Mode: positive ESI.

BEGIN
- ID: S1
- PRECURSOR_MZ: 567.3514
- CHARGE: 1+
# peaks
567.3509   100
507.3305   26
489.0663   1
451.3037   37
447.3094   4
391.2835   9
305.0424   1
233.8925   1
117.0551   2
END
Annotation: Tentatively CCCCCCCCCCCC(CCCCCC(CC(=O)OC(CO)COC(C)=O)OC(C)=O)OC(C)=O or a related isomer (C29H52O9, [M+Na]+). Likely class: Carboxylic acids and derivatives. tR 438 s.
Structure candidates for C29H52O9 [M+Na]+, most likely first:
- 17% CCCCCCCCCCCCC(CCCCC(CC(=O)OC(CO)COC(C)=O)OC(C)=O)OC(C)=O
- 15% CCCCCCCCCCCCCCC(CCC(CC(=O)OC(CO)COC(C)=O)OC(C)=O)OC(C)=O
- 12% CCCCCCCCCCCC(CCCCCC(CC(=O)OC(CO)COC(C)=O)OC(C)=O)OC(C)=O
- 12% CCCCCCCCCCCCCC(CCCC(CC(=O)OC(CO)COC(C)=O)OC(C)=O)OC(C)=O
- 3% CCCCCCCCCCCCCCC(CCC(CC(=O)OCC(O)COC(C)=O)OC(C)=O)OC(C)=O
- 41% something else
Fragment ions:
- 117.0551: C5H9O3+
- 507.3305: C27H48NaO7+ (C2H4O2 lost)
- 567.3509: C29H52NaO9+ precursor

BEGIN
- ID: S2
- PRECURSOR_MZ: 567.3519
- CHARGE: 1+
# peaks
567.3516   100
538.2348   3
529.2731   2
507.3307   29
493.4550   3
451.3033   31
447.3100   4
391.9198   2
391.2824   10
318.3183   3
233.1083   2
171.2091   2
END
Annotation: Tentatively CCCCCCCCCCCC(CCCCCC(CC(=O)OC(CO)COC(C)=O)OC(C)=O)OC(C)=O or a related isomer (C29H52O9, [M+Na]+). Likely class: Carboxylic acids and derivatives. tR 436 s.
Structure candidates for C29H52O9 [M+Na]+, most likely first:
- 17% CCCCCCCCCCCCC(CCCCC(CC(=O)OC(CO)COC(C)=O)OC(C)=O)OC(C)=O
- 15% CCCCCCCCCCCCCCC(CCC(CC(=O)OC(CO)COC(C)=O)OC(C)=O)OC(C)=O
- 12% CCCCCCCCCCCC(CCCCCC(CC(=O)OC(CO)COC(C)=O)OC(C)=O)OC(C)=O
- 12% CCCCCCCCCCCCCC(CCCC(CC(=O)OC(CO)COC(C)=O)OC(C)=O)OC(C)=O
- 3% CCCCCCCCCCCCCCC(CCC(CC(=O)OCC(O)COC(C)=O)OC(C)=O)OC(C)=O
- 41% something else
Fragment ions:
- 391.2824: C22H40NaO4+
- 451.3033: C24H44NaO6+
- 507.3307: C27H48NaO7+ (C2H4O2 lost)
- 567.3516: C29H52NaO9+ precursor

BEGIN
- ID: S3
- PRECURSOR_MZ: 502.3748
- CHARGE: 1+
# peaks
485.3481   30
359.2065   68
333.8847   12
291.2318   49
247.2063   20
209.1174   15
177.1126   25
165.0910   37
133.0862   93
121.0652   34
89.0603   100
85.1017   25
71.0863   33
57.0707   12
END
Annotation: Tentatively CCCCCCCCCc1ccc(OCCOCCOCCOCCOCCOCCO)cc1 or a related isomer (C27H48O7, [M+NH4]+). Likely class: Benzene and substituted derivatives. tR 438 s.
Structure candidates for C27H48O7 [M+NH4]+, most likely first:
- 21% CCCCCCC(C)(C)c1ccc(OCCOCCOCCOCCOCCOCCO)cc1
- 14% CCCCCCCCCc1ccc(OCCOCCOCCOCCOCCOCCO)cc1
- 65% something else
Fragment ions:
- 57.0707: C4H9+
- 71.0863: C5H11+
- 85.1017: C6H13+
- 121.0652: C8H9O+
- 165.0910: C10H13O2+
- 209.1174: C12H17O3+
- 247.2063: C17H27O+
- 359.2065: C18H31O7+
- 485.3481: C27H49O7+ (NH3 lost)

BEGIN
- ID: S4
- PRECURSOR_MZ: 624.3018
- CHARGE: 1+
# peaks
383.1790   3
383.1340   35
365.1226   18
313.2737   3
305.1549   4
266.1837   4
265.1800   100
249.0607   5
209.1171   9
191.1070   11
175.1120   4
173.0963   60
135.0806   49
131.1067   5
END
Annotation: Tentative composition C31H46NO12+. This ion alone may not settle the call. tR 443 s.
Fragment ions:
- 131.1067: C7H15O2+
- 135.0806: C9H11O+
- 173.0963: C12H13O+
- 191.1070: C12H15O2+
- 209.1171: C12H17O3+
- 249.0607: C9H13O8+
- 265.1800: C16H25O3+
- 305.1549: C21H21O2+
- 365.1226: C18H21O8+
- 383.1340: C18H23O9+

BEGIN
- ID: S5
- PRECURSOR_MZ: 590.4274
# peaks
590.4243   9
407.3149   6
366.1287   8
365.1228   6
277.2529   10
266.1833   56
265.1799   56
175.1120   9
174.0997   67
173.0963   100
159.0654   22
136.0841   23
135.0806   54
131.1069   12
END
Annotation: Likely formula C31H56O9 ([M+NH4]+, ion C31H60NO9+). A better scan would help confirm this. tR 442 s.
Structure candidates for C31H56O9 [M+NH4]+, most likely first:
- 24% CCCCCCCCCc1ccc(OCCOCCOCCOCCOCCOCCOCCOCCO)cc1
- 16% CCCCCCC(C)(C)c1ccc(OCCOCCOCCOCCOCCOCCOCCOCCO)cc1
- 60% something else
Fragment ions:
- 131.1069: C7H15O2+
- 135.0806: C9H11O+
- 159.0654: C7H11O4+
- 173.0963: C12H13O+
- 175.1120: C12H15O+
- 265.1799: C16H25O3+
- 277.2529: C19H33O+
- 590.4243: C31H60NO9+ precursor

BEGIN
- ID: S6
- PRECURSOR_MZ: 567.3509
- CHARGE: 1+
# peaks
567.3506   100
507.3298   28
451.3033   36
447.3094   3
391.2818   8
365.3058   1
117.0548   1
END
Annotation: Tentatively CCCCCCCCCCCC(CCCCCC(CC(=O)OC(CO)COC(C)=O)OC(C)=O)OC(C)=O or a related isomer (C29H52O9, [M+Na]+). Likely class: Carboxylic acids and derivatives. tR 444 s.
Structure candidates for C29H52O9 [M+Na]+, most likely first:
- 17% CCCCCCCCCCCCC(CCCCC(CC(=O)OC(CO)COC(C)=O)OC(C)=O)OC(C)=O
- 15% CCCCCCCCCCCCCCC(CCC(CC(=O)OC(CO)COC(C)=O)OC(C)=O)OC(C)=O
- 12% CCCCCCCCCCCC(CCCCCC(CC(=O)OC(CO)COC(C)=O)OC(C)=O)OC(C)=O
- 12% CCCCCCCCCCCCCC(CCCC(CC(=O)OC(CO)COC(C)=O)OC(C)=O)OC(C)=O
- 3% CCCCCCCCCCCCCCC(CCC(CC(=O)OCC(O)COC(C)=O)OC(C)=O)OC(C)=O
- 41% something else
Fragment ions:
- 391.2818: C22H40NaO4+
- 451.3033: C24H44NaO6+
- 507.3298: C27H48NaO7+ (C2H4O2 lost)
- 567.3506: C29H52NaO9+ precursor

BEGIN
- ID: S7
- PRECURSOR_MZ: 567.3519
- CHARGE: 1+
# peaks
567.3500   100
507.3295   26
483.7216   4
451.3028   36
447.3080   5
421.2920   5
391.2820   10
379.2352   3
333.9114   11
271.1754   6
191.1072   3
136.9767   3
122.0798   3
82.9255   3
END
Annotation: Tentatively CCCCCCCCCCCC(CCCCCC(CC(=O)OC(CO)COC(C)=O)OC(C)=O)OC(C)=O or a related isomer (C29H52O9, [M+Na]+). Likely class: Carboxylic acids and derivatives. tR 435 s.
Structure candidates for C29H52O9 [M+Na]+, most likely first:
- 17% CCCCCCCCCCCCC(CCCCC(CC(=O)OC(CO)COC(C)=O)OC(C)=O)OC(C)=O
- 15% CCCCCCCCCCCCCCC(CCC(CC(=O)OC(CO)COC(C)=O)OC(C)=O)OC(C)=O
- 12% CCCCCCCCCCCC(CCCCCC(CC(=O)OC(CO)COC(C)=O)OC(C)=O)OC(C)=O
- 12% CCCCCCCCCCCCCC(CCCC(CC(=O)OC(CO)COC(C)=O)OC(C)=O)OC(C)=O
- 3% CCCCCCCCCCCCCCC(CCC(CC(=O)OCC(O)COC(C)=O)OC(C)=O)OC(C)=O
- 41% something else
Fragment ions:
- 191.1072: C12H15O2+
- 391.2820: C22H40NaO4+
- 421.2920: C23H42NaO5+
- 447.3080: C25H44NaO5+
- 451.3028: C24H44NaO6+
- 507.3295: C27H48NaO7+ (C2H4O2 lost)
- 567.3500: C29H52NaO9+ precursor

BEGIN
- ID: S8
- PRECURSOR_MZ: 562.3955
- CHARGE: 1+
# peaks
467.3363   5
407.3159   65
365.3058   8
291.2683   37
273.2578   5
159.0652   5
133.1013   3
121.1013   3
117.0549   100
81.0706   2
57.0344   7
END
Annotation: Tentatively CCCCCCCCCCCCCC(CCCC(CC(=O)OC(CO)COC(C)=O)OC(C)=O)OC(C)=O or a related isomer (C29H52O9, [M+NH4]+). Likely class: Carboxylic acids and derivatives. tR 444 s.
Structure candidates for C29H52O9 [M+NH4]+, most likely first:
- 8% CCCCCCCCCCCCCCC(CCC(CC(=O)OC(CO)COC(C)=O)OC(C)=O)OC(C)=O
- 7% CCCCCCCCCCCCCC(CCCC(CC(=O)OC(CO)COC(C)=O)OC(C)=O)OC(C)=O
- 5% CCCCCCCCCCCC(CCCCCC(CC(=O)OC(CO)COC(C)=O)OC(C)=O)OC(C)=O
- 4% CCCCCCCCCCCCC(CCCCC(CC(=O)OC(CO)COC(C)=O)OC(C)=O)OC(C)=O
- 76% something else
Fragment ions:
- 57.0344: C3H5O+
- 117.0549: C5H9O3+
- 159.0652: C7H11O4+
- 273.2578: C20H33+
- 291.2683: C20H35O+
- 365.3058: C23H41O3+
- 467.3363: C27H47O6+ (C2H9NO3 lost)

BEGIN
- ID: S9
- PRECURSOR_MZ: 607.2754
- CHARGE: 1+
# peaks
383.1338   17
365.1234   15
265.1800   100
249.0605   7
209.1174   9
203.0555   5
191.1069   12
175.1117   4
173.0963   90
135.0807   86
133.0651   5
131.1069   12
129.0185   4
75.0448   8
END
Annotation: Likely formula C31H42O12 ([M+H]+, ion C31H43O12+). Likely class: Benzene and substituted derivatives. tR 443 s.
Fragment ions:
- 75.0448: C3H7O2+
- 131.1069: C7H15O2+
- 133.0651: C9H9O+
- 135.0807: C9H11O+
- 173.0963: C12H13O+
- 175.1117: C12H15O+
- 191.1069: C12H15O2+
- 203.0555: C8H11O6+
- 209.1174: C12H17O3+
- 249.0605: C9H13O8+
- 265.1800: C16H25O3+
- 365.1234: C18H21O8+
- 383.1338: C18H23O9+

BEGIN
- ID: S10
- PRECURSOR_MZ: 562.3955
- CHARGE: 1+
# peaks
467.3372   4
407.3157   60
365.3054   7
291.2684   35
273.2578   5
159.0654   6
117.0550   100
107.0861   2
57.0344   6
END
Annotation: Tentatively CCCCCCCCCCCCCC(CCCC(CC(=O)OC(CO)COC(C)=O)OC(C)=O)OC(C)=O or a related isomer (C29H52O9, [M+NH4]+). Likely class: Carboxylic acids and derivatives. tR 445 s.
Structure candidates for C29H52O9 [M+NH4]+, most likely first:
- 8% CCCCCCCCCCCCCCC(CCC(CC(=O)OC(CO)COC(C)=O)OC(C)=O)OC(C)=O
- 7% CCCCCCCCCCCCCC(CCCC(CC(=O)OC(CO)COC(C)=O)OC(C)=O)OC(C)=O
- 5% CCCCCCCCCCCC(CCCCCC(CC(=O)OC(CO)COC(C)=O)OC(C)=O)OC(C)=O
- 4% CCCCCCCCCCCCC(CCCCC(CC(=O)OC(CO)COC(C)=O)OC(C)=O)OC(C)=O
- 76% something else
Fragment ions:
- 57.0344: C3H5O+
- 117.0550: C5H9O3+
- 159.0654: C7H11O4+
- 273.2578: C20H33+
- 291.2684: C20H35O+
- 365.3054: C23H41O3+

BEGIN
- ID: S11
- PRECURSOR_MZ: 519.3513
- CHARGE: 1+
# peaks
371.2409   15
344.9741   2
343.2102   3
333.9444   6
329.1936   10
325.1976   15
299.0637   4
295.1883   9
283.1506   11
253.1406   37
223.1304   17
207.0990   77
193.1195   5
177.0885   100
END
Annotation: No confident match or formula. tR 411 s.

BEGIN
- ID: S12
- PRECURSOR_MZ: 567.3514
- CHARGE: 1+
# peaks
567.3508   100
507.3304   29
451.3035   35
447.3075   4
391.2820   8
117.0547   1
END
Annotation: Tentatively CCCCCCCCCCCC(CCCCCC(CC(=O)OC(CO)COC(C)=O)OC(C)=O)OC(C)=O or a related isomer (C29H52O9, [M+Na]+). Likely class: Carboxylic acids and derivatives. tR 440 s.
Structure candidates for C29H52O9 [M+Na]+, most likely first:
- 17% CCCCCCCCCCCCC(CCCCC(CC(=O)OC(CO)COC(C)=O)OC(C)=O)OC(C)=O
- 15% CCCCCCCCCCCCCCC(CCC(CC(=O)OC(CO)COC(C)=O)OC(C)=O)OC(C)=O
- 12% CCCCCCCCCCCC(CCCCCC(CC(=O)OC(CO)COC(C)=O)OC(C)=O)OC(C)=O
- 12% CCCCCCCCCCCCCC(CCCC(CC(=O)OC(CO)COC(C)=O)OC(C)=O)OC(C)=O
- 3% CCCCCCCCCCCCCCC(CCC(CC(=O)OCC(O)COC(C)=O)OC(C)=O)OC(C)=O
- 41% something else
Fragment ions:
- 391.2820: C22H40NaO4+
- 447.3075: C25H44NaO5+
- 507.3304: C27H48NaO7+ (C2H4O2 lost)
- 567.3508: C29H52NaO9+ precursor

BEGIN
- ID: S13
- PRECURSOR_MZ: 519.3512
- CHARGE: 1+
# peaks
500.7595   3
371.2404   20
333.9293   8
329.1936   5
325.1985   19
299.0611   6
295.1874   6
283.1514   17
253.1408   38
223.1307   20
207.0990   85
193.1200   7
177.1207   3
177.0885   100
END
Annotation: Not annotated. tR 418 s.

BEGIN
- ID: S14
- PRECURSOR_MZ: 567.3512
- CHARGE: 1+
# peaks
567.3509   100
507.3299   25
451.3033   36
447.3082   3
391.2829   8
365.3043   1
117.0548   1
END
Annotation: Tentatively CCCCCCCCCCCC(CCCCCC(CC(=O)OC(CO)COC(C)=O)OC(C)=O)OC(C)=O or a related isomer (C29H52O9, [M+Na]+). Likely class: Carboxylic acids and derivatives. tR 441 s.
Structure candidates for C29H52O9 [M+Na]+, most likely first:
- 17% CCCCCCCCCCCCC(CCCCC(CC(=O)OC(CO)COC(C)=O)OC(C)=O)OC(C)=O
- 15% CCCCCCCCCCCCCCC(CCC(CC(=O)OC(CO)COC(C)=O)OC(C)=O)OC(C)=O
- 12% CCCCCCCCCCCC(CCCCCC(CC(=O)OC(CO)COC(C)=O)OC(C)=O)OC(C)=O
- 12% CCCCCCCCCCCCCC(CCCC(CC(=O)OC(CO)COC(C)=O)OC(C)=O)OC(C)=O
- 3% CCCCCCCCCCCCCCC(CCC(CC(=O)OCC(O)COC(C)=O)OC(C)=O)OC(C)=O
- 41% something else
Fragment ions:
- 447.3082: C25H44NaO5+
- 451.3033: C24H44NaO6+
- 507.3299: C27H48NaO7+ (C2H4O2 lost)
- 567.3509: C29H52NaO9+ precursor

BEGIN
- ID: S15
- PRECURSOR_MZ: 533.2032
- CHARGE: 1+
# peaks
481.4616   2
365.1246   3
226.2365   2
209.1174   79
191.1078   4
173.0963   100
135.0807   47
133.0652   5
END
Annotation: Tentative composition C27H33O11+. A better scan would help confirm this. tR 338 s.
Fragment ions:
- 133.0652: C9H9O+
- 135.0807: C9H11O+
- 173.0963: C12H13O+
- 209.1174: C12H17O3+

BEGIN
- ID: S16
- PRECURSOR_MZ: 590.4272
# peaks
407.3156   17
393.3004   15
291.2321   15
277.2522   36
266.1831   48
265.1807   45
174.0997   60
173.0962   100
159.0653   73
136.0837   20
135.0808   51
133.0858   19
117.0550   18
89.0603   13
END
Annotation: Tentatively CCCCCCCCCc1ccc(OCCOCCOCCOCCOCCOCCOCCOCCO)cc1 or a related isomer (C31H56O9, [M+NH4]+). A better scan would help confirm this. tR 443 s.
Structure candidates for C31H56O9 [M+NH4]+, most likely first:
- 24% CCCCCCCCCc1ccc(OCCOCCOCCOCCOCCOCCOCCOCCO)cc1
- 16% CCCCCCC(C)(C)c1ccc(OCCOCCOCCOCCOCCOCCOCCOCCO)cc1
- 60% something else
Fragment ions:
- 117.0550: C5H9O3+
- 135.0808: C9H11O+
- 159.0653: C7H11O4+
- 173.0962: C12H13O+
- 265.1807: C16H25O3+
- 277.2522: C19H33O+
- 291.2321: C19H31O2+

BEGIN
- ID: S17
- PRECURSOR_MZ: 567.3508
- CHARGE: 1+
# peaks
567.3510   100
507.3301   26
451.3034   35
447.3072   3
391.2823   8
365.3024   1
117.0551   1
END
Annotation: Tentatively CCCCCCCCCCCC(CCCCCC(CC(=O)OC(CO)COC(C)=O)OC(C)=O)OC(C)=O or a related isomer (C29H52O9, [M+Na]+). Likely class: Carboxylic acids and derivatives. tR 443 s.
Structure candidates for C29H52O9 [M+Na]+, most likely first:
- 17% CCCCCCCCCCCCC(CCCCC(CC(=O)OC(CO)COC(C)=O)OC(C)=O)OC(C)=O
- 15% CCCCCCCCCCCCCCC(CCC(CC(=O)OC(CO)COC(C)=O)OC(C)=O)OC(C)=O
- 12% CCCCCCCCCCCC(CCCCCC(CC(=O)OC(CO)COC(C)=O)OC(C)=O)OC(C)=O
- 12% CCCCCCCCCCCCCC(CCCC(CC(=O)OC(CO)COC(C)=O)OC(C)=O)OC(C)=O
- 3% CCCCCCCCCCCCCCC(CCC(CC(=O)OCC(O)COC(C)=O)OC(C)=O)OC(C)=O
- 41% something else
Fragment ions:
- 391.2823: C22H40NaO4+
- 447.3072: C25H44NaO5+
- 451.3034: C24H44NaO6+
- 507.3301: C27H48NaO7+ (C2H4O2 lost)
- 567.3510: C29H52NaO9+ precursor

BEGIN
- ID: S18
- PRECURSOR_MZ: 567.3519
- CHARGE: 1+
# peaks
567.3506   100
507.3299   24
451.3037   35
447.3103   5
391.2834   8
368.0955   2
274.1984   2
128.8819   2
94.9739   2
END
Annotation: Tentatively CCCCCCCCCCCC(CCCCCC(CC(=O)OC(CO)COC(C)=O)OC(C)=O)OC(C)=O or a related isomer (C29H52O9, [M+Na]+). Likely class: Carboxylic acids and derivatives. tR 437 s.
Structure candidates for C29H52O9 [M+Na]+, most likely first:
- 17% CCCCCCCCCCCCC(CCCCC(CC(=O)OC(CO)COC(C)=O)OC(C)=O)OC(C)=O
- 15% CCCCCCCCCCCCCCC(CCC(CC(=O)OC(CO)COC(C)=O)OC(C)=O)OC(C)=O
- 12% CCCCCCCCCCCC(CCCCCC(CC(=O)OC(CO)COC(C)=O)OC(C)=O)OC(C)=O
- 12% CCCCCCCCCCCCCC(CCCC(CC(=O)OC(CO)COC(C)=O)OC(C)=O)OC(C)=O
- 3% CCCCCCCCCCCCCCC(CCC(CC(=O)OCC(O)COC(C)=O)OC(C)=O)OC(C)=O
- 41% something else
Fragment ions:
- 94.9739: C2NaO3+
- 507.3299: C27H48NaO7+ (C2H4O2 lost)
- 567.3506: C29H52NaO9+ precursor

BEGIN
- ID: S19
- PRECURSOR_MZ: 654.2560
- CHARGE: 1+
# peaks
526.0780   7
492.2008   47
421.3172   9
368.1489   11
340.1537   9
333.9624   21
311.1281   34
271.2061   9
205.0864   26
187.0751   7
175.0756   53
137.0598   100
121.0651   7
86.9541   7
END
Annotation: Tentative composition C34H40NO12+. tR 364 s.
Fragment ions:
- 121.0651: C8H9O+
- 137.0598: C8H9O2+
- 175.0756: C11H11O2+
- 187.0751: C12H11O2+
- 205.0864: C12H13O3+
- 271.2061: C19H27O+
- 311.1281: C19H19O4+
- 340.1537: C20H22NO4+
- 368.1489: C21H22NO5+
- 492.2008: C28H30NO7+

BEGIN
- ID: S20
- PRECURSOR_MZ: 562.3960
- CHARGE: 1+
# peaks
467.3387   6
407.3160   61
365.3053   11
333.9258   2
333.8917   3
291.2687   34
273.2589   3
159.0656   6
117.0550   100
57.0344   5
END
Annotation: Tentatively CCCCCCCCCCCCCC(CCCC(CC(=O)OC(CO)COC(C)=O)OC(C)=O)OC(C)=O or a related isomer (C29H52O9, [M+NH4]+). Likely class: Carboxylic acids and derivatives. tR 440 s.
Structure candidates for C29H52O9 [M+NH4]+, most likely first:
- 8% CCCCCCCCCCCCCCC(CCC(CC(=O)OC(CO)COC(C)=O)OC(C)=O)OC(C)=O
- 7% CCCCCCCCCCCCCC(CCCC(CC(=O)OC(CO)COC(C)=O)OC(C)=O)OC(C)=O
- 5% CCCCCCCCCCCC(CCCCCC(CC(=O)OC(CO)COC(C)=O)OC(C)=O)OC(C)=O
- 4% CCCCCCCCCCCCC(CCCCC(CC(=O)OC(CO)COC(C)=O)OC(C)=O)OC(C)=O
- 76% something else
Fragment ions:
- 57.0344: C3H5O+
- 117.0550: C5H9O3+
- 159.0656: C7H11O4+
- 291.2687: C20H35O+
- 365.3053: C23H41O3+
- 467.3387: C27H47O6+ (C2H9NO3 lost)

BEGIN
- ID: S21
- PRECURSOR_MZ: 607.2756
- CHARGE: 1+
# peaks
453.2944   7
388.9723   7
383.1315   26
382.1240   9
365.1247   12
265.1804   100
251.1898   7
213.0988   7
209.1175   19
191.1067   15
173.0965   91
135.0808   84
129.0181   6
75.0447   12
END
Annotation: Likely formula C31H42O12 ([M+H]+, ion C31H43O12+). Likely class: Benzene and substituted derivatives. tR 439 s.
Fragment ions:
- 75.0447: C3H7O2+
- 129.0181: C5H5O4+
- 135.0808: C9H11O+
- 173.0965: C12H13O+
- 191.1067: C12H15O2+
- 209.1175: C12H17O3+
- 265.1804: C16H25O3+
- 365.1247: C18H21O8+

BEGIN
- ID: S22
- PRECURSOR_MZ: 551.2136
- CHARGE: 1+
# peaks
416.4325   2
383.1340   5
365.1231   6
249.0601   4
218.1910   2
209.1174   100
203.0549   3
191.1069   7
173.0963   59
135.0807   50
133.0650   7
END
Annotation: Ranked ion formulas (unconfirmed): C27H35O12+ (score 0.71, explains 86%). Assuming C27H35O12+: peaks explained: 383.1340 C18H23O9+, 365.1231 C18H21O8+, 249.0601 C9H13O8+, 209.1174 C12H17O3+, 191.1069 C12H15O2+, 173.0963 C12H13O+, 135.0807 C9H11O+, 133.0650 C9H9O+. tR 338 s.

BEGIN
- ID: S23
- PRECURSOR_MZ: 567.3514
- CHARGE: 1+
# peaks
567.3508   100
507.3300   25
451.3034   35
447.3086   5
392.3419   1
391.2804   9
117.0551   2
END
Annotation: Tentatively CCCCCCCCCCCC(CCCCCC(CC(=O)OC(CO)COC(C)=O)OC(C)=O)OC(C)=O or a related isomer (C29H52O9, [M+Na]+). Likely class: Carboxylic acids and derivatives. tR 439 s.
Structure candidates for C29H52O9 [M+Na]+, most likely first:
- 17% CCCCCCCCCCCCC(CCCCC(CC(=O)OC(CO)COC(C)=O)OC(C)=O)OC(C)=O
- 15% CCCCCCCCCCCCCCC(CCC(CC(=O)OC(CO)COC(C)=O)OC(C)=O)OC(C)=O
- 12% CCCCCCCCCCCC(CCCCCC(CC(=O)OC(CO)COC(C)=O)OC(C)=O)OC(C)=O
- 12% CCCCCCCCCCCCCC(CCCC(CC(=O)OC(CO)COC(C)=O)OC(C)=O)OC(C)=O
- 3% CCCCCCCCCCCCCCC(CCC(CC(=O)OCC(O)COC(C)=O)OC(C)=O)OC(C)=O
- 41% something else
Fragment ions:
- 117.0551: C5H9O3+
- 391.2804: C22H40NaO4+
- 451.3034: C24H44NaO6+
- 507.3300: C27H48NaO7+ (C2H4O2 lost)
- 567.3508: C29H52NaO9+ precursor

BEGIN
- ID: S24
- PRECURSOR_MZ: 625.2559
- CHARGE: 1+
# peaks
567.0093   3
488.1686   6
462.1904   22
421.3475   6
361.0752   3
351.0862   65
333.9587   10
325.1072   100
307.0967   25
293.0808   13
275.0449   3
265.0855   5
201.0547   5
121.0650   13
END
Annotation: [M+H]+ of C36H36N2O8; probably Grossamide or its isomer, COc1cc(C2Oc3c(OC)cc(C=CC(=O)NCCc4ccc(O)cc4)cc3C2C(=O)NCCc2ccc(O)cc2)ccc1O or a near isomer. Likely class: 2-arylbenzofuran flavonoids. tR 391 s.
Structure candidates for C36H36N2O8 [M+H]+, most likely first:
- 36% Grossamide or its isomer, COc1cc(C2Oc3c(OC)cc(C=CC(=O)NCCc4ccc(O)cc4)cc3C2C(=O)NCCc2ccc(O)cc2)ccc1O
- 5% COc1cc(C=C(C(=O)NCCc2ccc(O)cc2)C(=Cc2ccc(O)c(OC)c2)C(=O)NCCc2ccc(O)cc2)ccc1O
- 3% COc1cc(O)cc(C2Oc3c(OC)cc(C=CC(=O)NCCc4ccc(O)cc4)cc3C2C(=O)NCCc2ccc(O)cc2)c1
- 56% something else
Fragment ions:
- 121.0650: C8H9O+
- 201.0547: C12H9O3+
- 265.0855: C17H13O3+
- 293.0808: C18H13O4+
- 307.0967: C19H15O4+
- 325.1072: C19H17O5+
- 351.0862: C20H15O6+
- 462.1904: C27H28NO6+
- 488.1686: C28H26NO7+

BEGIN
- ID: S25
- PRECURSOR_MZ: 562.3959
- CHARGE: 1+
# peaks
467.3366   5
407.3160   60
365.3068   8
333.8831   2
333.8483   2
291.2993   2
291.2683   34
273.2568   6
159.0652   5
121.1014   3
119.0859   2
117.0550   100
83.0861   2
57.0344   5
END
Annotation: Tentatively CCCCCCCCCCCCCC(CCCC(CC(=O)OC(CO)COC(C)=O)OC(C)=O)OC(C)=O or a related isomer (C29H52O9, [M+NH4]+). Likely class: Carboxylic acids and derivatives. tR 441 s.
Structure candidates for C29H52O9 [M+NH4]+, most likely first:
- 8% CCCCCCCCCCCCCCC(CCC(CC(=O)OC(CO)COC(C)=O)OC(C)=O)OC(C)=O
- 7% CCCCCCCCCCCCCC(CCCC(CC(=O)OC(CO)COC(C)=O)OC(C)=O)OC(C)=O
- 5% CCCCCCCCCCCC(CCCCCC(CC(=O)OC(CO)COC(C)=O)OC(C)=O)OC(C)=O
- 4% CCCCCCCCCCCCC(CCCCC(CC(=O)OC(CO)COC(C)=O)OC(C)=O)OC(C)=O
- 76% something else
Fragment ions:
- 57.0344: C3H5O+
- 117.0550: C5H9O3+
- 159.0652: C7H11O4+
- 273.2568: C20H33+
- 291.2683: C20H35O+
- 365.3068: C23H41O3+
- 467.3366: C27H47O6+ (C2H9NO3 lost)

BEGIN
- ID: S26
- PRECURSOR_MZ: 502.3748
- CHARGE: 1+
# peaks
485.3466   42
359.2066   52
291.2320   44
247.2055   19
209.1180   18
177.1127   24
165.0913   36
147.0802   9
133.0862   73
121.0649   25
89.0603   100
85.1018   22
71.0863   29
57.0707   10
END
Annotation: Tentatively CCCCCCCCCc1ccc(OCCOCCOCCOCCOCCOCCO)cc1 or a related isomer (C27H48O7, [M+NH4]+). Likely class: Benzene and substituted derivatives. tR 440 s.
Structure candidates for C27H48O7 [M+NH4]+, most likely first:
- 21% CCCCCCC(C)(C)c1ccc(OCCOCCOCCOCCOCCOCCO)cc1
- 14% CCCCCCCCCc1ccc(OCCOCCOCCOCCOCCOCCO)cc1
- 65% something else
Fragment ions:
- 57.0707: C4H9+
- 71.0863: C5H11+
- 85.1018: C6H13+
- 121.0649: C8H9O+
- 147.0802: C10H11O+
- 165.0913: C10H13O2+
- 209.1180: C12H17O3+
- 247.2055: C17H27O+
- 359.2066: C18H31O7+
- 485.3466: C27H49O7+ (NH3 lost)

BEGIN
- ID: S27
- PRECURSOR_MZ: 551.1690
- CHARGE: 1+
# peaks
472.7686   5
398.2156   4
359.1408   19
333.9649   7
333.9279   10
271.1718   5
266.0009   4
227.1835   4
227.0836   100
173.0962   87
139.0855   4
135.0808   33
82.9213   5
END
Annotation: Low-mass fragments fit 135.0808 C9H11O+. Ranked ion formulas (unconfirmed): C25H31N2O10S+ (score 0.21, explains 77%). tR 408 s.

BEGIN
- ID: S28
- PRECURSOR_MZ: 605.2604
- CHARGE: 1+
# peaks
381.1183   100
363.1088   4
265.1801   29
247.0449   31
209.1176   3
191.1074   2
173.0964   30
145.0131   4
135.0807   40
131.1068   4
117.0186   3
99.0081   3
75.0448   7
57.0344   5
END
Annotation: Ranked ion formulas (unconfirmed): C31H41O12+ (score 0.66, explains 90%). Top candidate: [M+H]+ of C31H40O12. Assuming C31H41O12+: fragments: 381.1183 C18H21O9+, 265.1801 C16H25O3+, 247.0449 C9H11O8+, 173.0964 C12H13O+, 145.0131 C5H5O5+, 135.0807 C9H11O+, 75.0448 C3H7O2+, 57.0344 C3H5O+. tR 437 s.

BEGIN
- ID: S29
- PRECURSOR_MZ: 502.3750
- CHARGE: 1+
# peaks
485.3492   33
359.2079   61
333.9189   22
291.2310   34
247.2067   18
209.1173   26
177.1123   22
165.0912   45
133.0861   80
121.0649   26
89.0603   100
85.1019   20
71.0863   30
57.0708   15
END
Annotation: Tentatively CCCCCCCCCc1ccc(OCCOCCOCCOCCOCCOCCO)cc1 or a related isomer (C27H48O7, [M+NH4]+). Likely class: Benzene and substituted derivatives. tR 435 s.
Structure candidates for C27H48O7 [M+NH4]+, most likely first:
- 21% CCCCCCC(C)(C)c1ccc(OCCOCCOCCOCCOCCOCCO)cc1
- 14% CCCCCCCCCc1ccc(OCCOCCOCCOCCOCCOCCO)cc1
- 65% something else
Fragment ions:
- 57.0708: C4H9+
- 71.0863: C5H11+
- 85.1019: C6H13+
- 121.0649: C8H9O+
- 165.0912: C10H13O2+
- 209.1173: C12H17O3+
- 247.2067: C17H27O+
- 359.2079: C18H31O7+
- 485.3492: C27H49O7+ (NH3 lost)

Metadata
Source: Hibiscus sabdariffa
MS platform: Orbitrap Fusion
Run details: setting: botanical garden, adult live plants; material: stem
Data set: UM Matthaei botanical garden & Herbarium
